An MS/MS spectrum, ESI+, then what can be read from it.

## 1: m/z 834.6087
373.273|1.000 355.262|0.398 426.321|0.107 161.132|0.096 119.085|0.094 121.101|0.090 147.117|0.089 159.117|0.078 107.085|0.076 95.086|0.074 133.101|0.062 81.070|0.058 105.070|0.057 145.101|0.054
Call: [2M+NH4]+ of C24H40O5; best candidate, uncertain: cholic acid, CC(CCC(=O)O)C1CCC2C3C(O)CC4CC(O)CCC4(C)C3CC(O)C12C. This ion alone may not settle the call. RT 6.1 min.
Peak assignments: 426.321 C24H44NO5+; 373.273 C24H37O3+; 355.262 C24H35O2+; 161.132 C12H17+; 159.117 C12H15+; 147.117 C11H15+; 145.101 C11H13+; 133.101 C10H13+; 121.101 C9H13+; 119.085 C9H11+; 107.085 C8H11+; 105.070 C8H9+; 95.086 C7H11+; 81.070 C6H9+

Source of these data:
Organism or sample type: Mus musculus
Instrument: Q Exactive
Genotype: heterozygous Baat knockout
Extract: 70% methanol
Material: feces
Title: BAAT knockout mouse metabolome
Repository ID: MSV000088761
